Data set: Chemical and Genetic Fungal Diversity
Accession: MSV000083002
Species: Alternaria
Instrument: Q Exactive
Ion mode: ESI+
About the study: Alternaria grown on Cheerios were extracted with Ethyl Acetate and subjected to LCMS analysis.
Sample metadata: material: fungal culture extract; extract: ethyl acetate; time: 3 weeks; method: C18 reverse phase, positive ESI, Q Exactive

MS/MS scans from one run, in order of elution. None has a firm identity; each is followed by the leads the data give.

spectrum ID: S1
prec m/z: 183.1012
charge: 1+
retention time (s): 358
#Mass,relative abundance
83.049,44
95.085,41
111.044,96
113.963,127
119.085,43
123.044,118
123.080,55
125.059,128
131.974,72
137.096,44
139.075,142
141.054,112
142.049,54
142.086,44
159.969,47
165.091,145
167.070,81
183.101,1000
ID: C10H15O3+; most likely C10H14O3 as [M+H]+. No structure assigned. Estimated probability 0.87.
Peaks:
  83.049 C5H7O+ (loss of C5H8O2)
  95.085 C7H11+ (loss of C3H4O3)
  111.044 C6H7O2+ (loss of C4H8O)
  119.085 C9H11+ (loss of CH2O2 + H2O)
  123.044 C7H7O2+ (loss of C3H8O)
  123.080 C8H11O+ (loss of C2H4O2)
  125.059 C7H9O2+ (loss of C3H6O)
  137.096 C9H13O+ (loss of CH2O2)
  139.075 C8H11O2+ (loss of C2H4O)
  141.054 C7H9O3+ (loss of C3H6)
  165.091 C10H13O2+ (loss of H2O)
  167.070 C9H11O3+ (loss of CH4)
  183.101 C10H15O3+ (precursor)

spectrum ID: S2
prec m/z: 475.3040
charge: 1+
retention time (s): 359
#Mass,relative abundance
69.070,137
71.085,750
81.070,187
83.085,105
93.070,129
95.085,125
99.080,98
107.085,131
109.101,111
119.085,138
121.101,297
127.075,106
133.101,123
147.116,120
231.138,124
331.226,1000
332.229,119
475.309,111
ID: Best ion formula, uncertain: C28H43O6+. A better scan would help confirm this. Estimated probability 0.90.
Peaks:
  69.070 C5H9+
  71.085 C5H11+
  81.070 C6H9+
  83.085 C6H11+
  93.070 C7H9+
  95.085 C7H11+
  99.080 C6H11O+
  107.085 C8H11+
  109.101 C8H13+
  119.085 C9H11+
  127.075 C7H11O2+
  133.101 C10H13+
  147.116 C11H15+
  231.138 C15H19O2+
  331.226 C21H31O3+ (loss of C7H12O3)
  475.309 C28H43O6+ (precursor)

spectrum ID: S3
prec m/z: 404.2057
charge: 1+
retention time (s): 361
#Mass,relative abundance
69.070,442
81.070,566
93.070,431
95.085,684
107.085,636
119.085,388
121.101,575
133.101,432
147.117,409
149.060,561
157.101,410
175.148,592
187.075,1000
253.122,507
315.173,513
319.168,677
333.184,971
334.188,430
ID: The ion is C22H30NO6+. A better scan would help confirm this. Estimated probability 0.97.
Peaks:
  69.070 C5H9+
  81.070 C6H9+
  93.070 C7H9+
  95.085 C7H11+
  107.085 C8H11+
  119.085 C9H11+
  133.101 C10H13+
  147.117 C11H15+
  149.060 C9H9O2+
  157.101 C12H13+
  175.148 C13H19+
  187.075 C12H11O2+
  253.122 C17H17O2+ (loss of C5H13NO4)

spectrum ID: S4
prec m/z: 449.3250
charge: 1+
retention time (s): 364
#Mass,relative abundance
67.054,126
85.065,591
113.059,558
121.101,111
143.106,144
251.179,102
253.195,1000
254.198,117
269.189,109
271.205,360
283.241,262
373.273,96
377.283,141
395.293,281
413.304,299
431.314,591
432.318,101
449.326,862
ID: Best ion formula, uncertain: C27H45O5+. Estimated probability 0.59.
Peaks:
  67.054 C5H7+
  85.065 C5H9O+
  113.059 C6H9O2+
  143.106 C8H15O2+
  271.205 C19H27O+ (loss of C8H18O4)
  283.241 C21H31+ (loss of C6H14O5)
  373.273 C24H37O3+ (loss of C3H8O2)
  377.283 C27H37O+ (loss of H8O4)
  395.293 C27H39O2+ (loss of 3 H2O)
  413.304 C27H41O3+ (loss of 2 H2O)
  431.314 C27H43O4+ (loss of H2O)
  449.326 C27H45O5+ (precursor)

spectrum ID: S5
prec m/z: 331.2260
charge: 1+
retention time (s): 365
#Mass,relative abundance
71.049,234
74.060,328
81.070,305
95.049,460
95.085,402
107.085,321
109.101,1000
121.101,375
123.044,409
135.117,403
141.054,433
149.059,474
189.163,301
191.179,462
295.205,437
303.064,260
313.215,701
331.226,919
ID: C21H31O3+; most likely C21H30O3 as [M+H]+. No structure assigned. Likely class: Prenol lipids. Estimated probability 0.87.
Peaks:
  71.049 C4H7O+
  81.070 C6H9+
  95.049 C6H7O+
  95.085 C7H11+
  107.085 C8H11+
  109.101 C8H13+
  123.044 C7H7O2+
  135.117 C10H15+ (loss of C11H16O3)
  141.054 C7H9O3+ (loss of C14H22)
  149.059 C9H9O2+ (loss of C12H22O)
  189.163 C14H21+ (loss of C7H10O3)
  191.179 C14H23+ (loss of C7H8O3)
  295.205 C21H27O+ (loss of 2 H2O)
  313.215 C21H29O2+ (loss of H2O)
  331.226 C21H31O3+ (precursor)

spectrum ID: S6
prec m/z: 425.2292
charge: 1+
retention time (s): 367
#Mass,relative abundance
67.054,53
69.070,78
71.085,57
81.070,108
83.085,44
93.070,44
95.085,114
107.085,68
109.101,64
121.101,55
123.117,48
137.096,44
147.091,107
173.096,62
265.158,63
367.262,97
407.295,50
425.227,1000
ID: C24H34NaO5+; most likely C24H34O5 as [M+Na]+. No structure assigned. A better scan would help confirm this. Estimated probability 0.76.
Chance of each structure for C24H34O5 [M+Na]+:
  Gamabufotalin, CC12CCC(O)CC1CCC1C2C(O)CC2(C)C(c3ccc(=O)oc3)CCC12O, p=0.14
  Telocinobufagin, CC12CCC(O)CC1(O)CCC1C2CCC2(C)C(c3ccc(=O)oc3)CCC12O, p=0.07
  something else, p=0.79
Peaks:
  67.054 C5H7+
  69.070 C5H9+
  71.085 C5H11+
  81.070 C6H9+
  83.085 C6H11+
  93.070 C7H9+
  95.085 C7H11+
  107.085 C8H11+
  109.101 C8H13+
  123.117 C9H15+
  137.096 C9H13O+
  173.096 C12H13O+
  265.158 C19H21O+ (loss of C5H13NaO4)
  425.227 C24H34NaO5+ (precursor)

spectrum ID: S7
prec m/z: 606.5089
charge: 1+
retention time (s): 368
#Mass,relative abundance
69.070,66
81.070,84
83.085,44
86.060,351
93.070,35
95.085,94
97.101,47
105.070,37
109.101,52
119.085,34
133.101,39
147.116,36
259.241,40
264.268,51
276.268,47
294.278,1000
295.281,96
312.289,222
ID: Best ion formula, uncertain: C37H68NO5+. The call may need more than this one scan. Estimated probability 0.51.
Peaks:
  69.070 C5H9+
  81.070 C6H9+
  83.085 C6H11+
  95.085 C7H11+
  97.101 C7H13+
  109.101 C8H13+
  264.268 C18H34N+
  276.268 C19H34N+
  294.278 C19H36NO+
  312.289 C19H38NO2+

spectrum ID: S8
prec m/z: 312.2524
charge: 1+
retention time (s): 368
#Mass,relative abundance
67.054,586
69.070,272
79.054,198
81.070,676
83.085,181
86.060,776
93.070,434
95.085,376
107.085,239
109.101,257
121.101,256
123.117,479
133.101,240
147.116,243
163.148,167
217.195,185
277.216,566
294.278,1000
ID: The ion is C18H34NO3+. Estimated probability 0.98.
Peaks:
  67.054 C5H7+
  69.070 C5H9+
  79.054 C6H7+
  81.070 C6H9+
  83.085 C6H11+
  93.070 C7H9+
  95.085 C7H11+
  107.085 C8H11+
  109.101 C8H13+
  123.117 C9H15+ (loss of C9H19NO3)
  133.101 C10H13+ (loss of C8H21NO3)
  147.116 C11H15+ (loss of C7H19NO3)
  163.148 C12H19+ (loss of C6H15NO3)
  217.195 C16H25+ (loss of C2H9NO3)
  277.216 C18H29O2+ (loss of H2O + NH3)

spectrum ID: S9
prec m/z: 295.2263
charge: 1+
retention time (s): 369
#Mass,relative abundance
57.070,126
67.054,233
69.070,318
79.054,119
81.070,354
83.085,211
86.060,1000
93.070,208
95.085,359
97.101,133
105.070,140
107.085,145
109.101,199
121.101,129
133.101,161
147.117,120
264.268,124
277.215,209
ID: The ion is C18H31O3+. Estimated probability 1.00.
Peaks:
  57.070 C4H9+
  67.054 C5H7+
  69.070 C5H9+
  79.054 C6H7+
  81.070 C6H9+
  83.085 C6H11+
  93.070 C7H9+
  95.085 C7H11+
  97.101 C7H13+ (loss of C11H18O3)
  105.070 C8H9+ (loss of C10H22O3)
  107.085 C8H11+ (loss of C10H20O3)
  109.101 C8H13+ (loss of C10H18O3)
  133.101 C10H13+ (loss of C8H18O3)
  147.117 C11H15+ (loss of C7H16O3)
  277.215 C18H29O2+ (loss of H2O)

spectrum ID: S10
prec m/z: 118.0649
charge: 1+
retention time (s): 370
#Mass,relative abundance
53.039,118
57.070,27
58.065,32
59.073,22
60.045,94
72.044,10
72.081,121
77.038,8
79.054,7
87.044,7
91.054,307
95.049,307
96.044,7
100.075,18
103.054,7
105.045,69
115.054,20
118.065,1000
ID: The ion is C8H8N+.

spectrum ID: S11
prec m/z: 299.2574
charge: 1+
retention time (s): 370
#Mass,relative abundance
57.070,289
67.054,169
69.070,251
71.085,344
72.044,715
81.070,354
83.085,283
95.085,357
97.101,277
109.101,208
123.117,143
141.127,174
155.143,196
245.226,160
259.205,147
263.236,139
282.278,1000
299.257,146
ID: C18H35O3+; most likely C18H34O3 as [M+H]+. No structure assigned. Likely class: Fatty Acyls. Estimated probability 0.80.
Chance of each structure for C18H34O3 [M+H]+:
  9-Oxooctadecanoic acid, CCCCCCCCCC(=O)CCCCCCCC(=O)O, p=0.46
  10-Oxooctadecanoic acid, CCCCCCCCC(=O)CCCCCCCCC(=O)O, p=0.05
  FA 18:1+1O, CCCCCCCCC1OC1CCCCCCCC(=O)O, p=0.04
  something else, p=0.45
Peaks:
  57.070 C4H9+
  67.054 C5H7+
  69.070 C5H9+
  71.085 C5H11+
  81.070 C6H9+
  83.085 C6H11+
  95.085 C7H11+
  97.101 C7H13+
  109.101 C8H13+ (loss of C10H22O3)
  123.117 C9H15+ (loss of C9H20O3)
  141.127 C9H17O+ (loss of C9H18O2)
  155.143 C10H19O+ (loss of C8H16O2)
  245.226 C18H29+ (loss of 3 H2O)
  263.236 C18H31O+ (loss of 2 H2O)
  299.257 C18H35O3+ (precursor)

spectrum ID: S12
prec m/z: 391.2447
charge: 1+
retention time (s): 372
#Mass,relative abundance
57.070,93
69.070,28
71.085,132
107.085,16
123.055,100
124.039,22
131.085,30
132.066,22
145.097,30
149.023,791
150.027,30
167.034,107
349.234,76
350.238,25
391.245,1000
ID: C21H36NaO5+; most likely C21H36O5 as [M+Na]+. No structure assigned. A better scan would help confirm this. Estimated probability 0.88.
Peaks:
  57.070 C4H9+
  71.085 C5H11+
  149.023 C8H5O3+
  167.034 C8H7O4+
  349.234 C19H34NaO4+ (loss of C2H2O)
  391.245 C21H36NaO5+ (precursor)

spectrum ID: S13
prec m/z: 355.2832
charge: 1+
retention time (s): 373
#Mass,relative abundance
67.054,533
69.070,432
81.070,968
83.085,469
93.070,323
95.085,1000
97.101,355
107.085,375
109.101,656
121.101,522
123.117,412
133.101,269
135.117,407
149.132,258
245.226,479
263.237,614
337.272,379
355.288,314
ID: C21H39O4+; most likely C21H38O4 as [M+H]+. No structure assigned. Estimated probability 0.96.
Peaks:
  67.054 C5H7+
  69.070 C5H9+
  81.070 C6H9+
  83.085 C6H11+
  93.070 C7H9+
  95.085 C7H11+
  97.101 C7H13+
  107.085 C8H11+
  109.101 C8H13+
  123.117 C9H15+
  133.101 C10H13+
  135.117 C10H15+
  149.132 C11H17+
  245.226 C18H29+ (loss of C3H10O4)
  263.237 C18H31O+ (loss of C3H8O3)
  337.272 C21H37O3+ (loss of H2O)

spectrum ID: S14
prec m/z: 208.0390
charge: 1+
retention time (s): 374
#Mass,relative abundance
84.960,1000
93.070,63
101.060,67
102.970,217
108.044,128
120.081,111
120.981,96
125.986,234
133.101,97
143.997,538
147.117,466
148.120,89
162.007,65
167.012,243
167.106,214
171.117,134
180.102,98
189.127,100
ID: Likely inorganic or metal-containing ion. A better scan would help confirm this. Estimated probability 0.78.

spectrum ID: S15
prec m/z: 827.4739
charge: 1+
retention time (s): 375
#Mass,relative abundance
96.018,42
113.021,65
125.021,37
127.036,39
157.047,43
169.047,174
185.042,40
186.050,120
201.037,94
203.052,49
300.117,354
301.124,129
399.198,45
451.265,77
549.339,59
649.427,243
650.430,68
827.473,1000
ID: C41H72NaO15+; most likely C41H72O15 as [M+Na]+. No structure assigned. Likely class: Prenol lipids. Estimated probability 0.84.
Chance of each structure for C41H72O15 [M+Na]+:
  CCC(C)CC(C)C=C(C)C(OC1OC(CO)C(O)C(O)C1O)C(C)C=C(C)C(O)C(C)C=C(C)C(O)C(C)C=C(C)C(=O)OC(C(O)CO)C(O)C(O)CO, p=0.04
  CCC(C)CC(C)C=C(C)C(OC1OC(CO)C(O)C(O)C1O)C(C)C=C(C)C(O)C(C)C=C(C)C(O)C(C)C=C(C)C(=O)OC(CO)C(O)C(O)C(O)CO, p=0.04
  CCC(C)CC(C)C=C(C)C(OC1OC(CO)C(O)C(O)C1O)C(C)C=C(C)C(O)C(C)C=C(C)C(O)C(C)C=C(C)C(=O)OCC(O)C(O)C(O)C(O)CO, p=0.04
  something else, p=0.88
Peaks:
  113.021 C3H6NaO3+
  125.021 C4H6NaO3+
  127.036 C4H8NaO3+
  157.047 C5H10NaO4+
  169.047 C6H10NaO4+
  185.042 C6H10NaO5+
  201.037 C6H10NaO6+
  203.052 C6H12NaO6+
  301.124 C12H22NaO7+
  399.198 C18H32NaO8+
  451.265 C23H40NaO7+
  649.427 C35H62NaO9+ (loss of C6H10O6)
  827.473 C41H72NaO15+ (precursor)

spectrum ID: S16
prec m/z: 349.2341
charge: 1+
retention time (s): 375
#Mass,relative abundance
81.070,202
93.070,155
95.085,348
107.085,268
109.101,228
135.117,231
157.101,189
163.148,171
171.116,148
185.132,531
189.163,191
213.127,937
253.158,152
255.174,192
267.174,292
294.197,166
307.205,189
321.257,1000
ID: Best ion formula, uncertain: C19H34NaO4+. Another ion of the same compound would help confirm this.

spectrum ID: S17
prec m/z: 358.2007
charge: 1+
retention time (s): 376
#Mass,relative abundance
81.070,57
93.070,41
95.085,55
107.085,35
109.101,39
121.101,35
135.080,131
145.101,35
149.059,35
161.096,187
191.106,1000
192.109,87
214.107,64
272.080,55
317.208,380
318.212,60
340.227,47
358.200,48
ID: Tentatively Bisphenol A diglycidyl ether, CC(C)(c1ccc(OCC2CO2)cc1)c1ccc(OCC2CO2)cc1 (C21H24O4, [M+NH4]+). Estimated probability 0.52.
Chance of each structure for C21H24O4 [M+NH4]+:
  Bisphenol A diglycidyl ether, CC(C)(c1ccc(OCC2CO2)cc1)c1ccc(OCC2CO2)cc1, p=0.52
  CC(C)(c1ccc(OCC2CO2)cc1)c1ccc(OC2COC2)cc1, p=0.04
  something else, p=0.44
Peaks:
  81.070 C6H9+
  93.070 C7H9+
  95.085 C7H11+
  135.080 C9H11O+
  161.096 C11H13O+ (loss of C10H15NO3)
  191.106 C12H15O2+ (loss of C9H13NO2)
  214.107 C10H16NO4+ (loss of C11H12)
  358.200 C21H28NO4+ (precursor)

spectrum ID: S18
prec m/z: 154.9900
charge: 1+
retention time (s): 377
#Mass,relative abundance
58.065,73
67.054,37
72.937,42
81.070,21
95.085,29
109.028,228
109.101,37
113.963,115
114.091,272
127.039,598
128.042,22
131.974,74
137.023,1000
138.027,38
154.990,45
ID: Likely iron adduct ion: FeC4H7N2O+. A better scan would help confirm this. Estimated probability 0.91.

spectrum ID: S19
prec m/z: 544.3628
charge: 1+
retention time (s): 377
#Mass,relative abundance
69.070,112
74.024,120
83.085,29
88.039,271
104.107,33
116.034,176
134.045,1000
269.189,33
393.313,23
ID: Best ion formula, uncertain: C32H50NO6+. A better scan would help confirm this. Estimated probability 0.60.
Peaks:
  69.070 C5H9+
  74.024 C2H4NO2+
  88.039 C3H6NO2+
  116.034 C4H6NO3+
  134.045 C4H8NO4+

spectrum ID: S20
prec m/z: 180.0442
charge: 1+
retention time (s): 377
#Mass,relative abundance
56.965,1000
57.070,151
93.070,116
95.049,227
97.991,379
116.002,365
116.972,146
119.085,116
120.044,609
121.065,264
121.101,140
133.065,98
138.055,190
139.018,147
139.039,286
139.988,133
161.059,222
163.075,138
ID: Low-mass fragments fit 57.070 C4H9+.

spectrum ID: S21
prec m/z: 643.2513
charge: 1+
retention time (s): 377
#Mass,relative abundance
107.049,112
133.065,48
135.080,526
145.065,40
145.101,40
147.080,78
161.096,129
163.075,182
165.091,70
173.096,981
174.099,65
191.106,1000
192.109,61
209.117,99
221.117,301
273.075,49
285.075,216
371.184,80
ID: Ranked ion formulas (unconfirmed): C37H39O10+ 0.55. The first would be C37H38O10 as [M+H]+. Assuming C37H39O10+: assigned ions: 371.184 C22H27O5+, 285.075 C16H13O5+, 273.075 C15H13O5+, 221.117 C13H17O3+, 209.117 C12H17O3+, 191.106 C12H15O2+, 173.096 C12H13O+, 165.091 C10H13O2+, 163.075 C10H11O2+, 161.096 C11H13O+, 147.080 C10H11O+, 145.101 C11H13+, 135.080 C9H11O+, 133.065 C9H9O+, 107.049 C7H7O+.

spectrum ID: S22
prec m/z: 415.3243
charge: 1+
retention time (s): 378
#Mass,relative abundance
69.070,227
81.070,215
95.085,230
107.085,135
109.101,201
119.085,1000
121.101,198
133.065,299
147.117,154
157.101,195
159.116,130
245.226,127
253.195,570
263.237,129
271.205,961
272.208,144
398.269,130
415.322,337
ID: Low-mass fragments fit 159.116 C12H15+, 157.101 C12H13+, 147.117 C11H15+, 119.085 C9H11+, 109.101 C8H13+, 107.085 C8H11+, 95.085 C7H11+, 81.070 C6H9+, 69.070 C5H9+.

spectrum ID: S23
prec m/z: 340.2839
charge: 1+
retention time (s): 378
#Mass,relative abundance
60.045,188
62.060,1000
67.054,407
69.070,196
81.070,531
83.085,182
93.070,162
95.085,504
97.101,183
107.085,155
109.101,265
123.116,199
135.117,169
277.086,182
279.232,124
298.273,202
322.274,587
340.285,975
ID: Tentatively the lipid NAE 18:2;O (C20H37NO3, [M+H]+). Estimated probability 0.55.
Peaks:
  60.045 C2H6NO+
  62.060 C2H8NO+
  67.054 C5H7+
  69.070 C5H9+
  81.070 C6H9+
  83.085 C6H11+
  93.070 C7H9+
  95.085 C7H11+
  97.101 C7H13+
  107.085 C8H11+
  109.101 C8H13+
  123.116 C9H15+
  135.117 C10H15+
  279.232 C18H31O2+ (loss of C2H7NO)
  298.273 C18H36NO2+ (loss of C2H2O)
  322.274 C20H36NO2+ (loss of H2O)
  340.285 C20H38NO3+ (precursor)

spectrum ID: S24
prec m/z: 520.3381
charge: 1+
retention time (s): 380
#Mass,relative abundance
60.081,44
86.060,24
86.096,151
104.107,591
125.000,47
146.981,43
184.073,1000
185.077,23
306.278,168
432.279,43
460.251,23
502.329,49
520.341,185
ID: C26H51NO7P+; most likely C26H50NO7P as [M+H]+. No structure assigned. Estimated probability 0.94.
Peaks:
  60.081 C3H10N+
  86.096 C5H12N+
  104.107 C5H14NO+
  125.000 C2H6O4P+
  184.073 C5H15NO4P+
  306.278 C20H36NO+
  502.329 C26H49NO6P+ (loss of H2O)
  520.341 C26H51NO7P+ (precursor)

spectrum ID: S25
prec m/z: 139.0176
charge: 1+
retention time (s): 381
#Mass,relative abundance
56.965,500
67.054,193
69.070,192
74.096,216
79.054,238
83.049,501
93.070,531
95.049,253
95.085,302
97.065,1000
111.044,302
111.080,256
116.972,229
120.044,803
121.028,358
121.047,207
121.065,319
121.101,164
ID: Likely calcium adduct ion: CaC4H7N2O+. A better scan would help confirm this. Estimated probability 0.77.
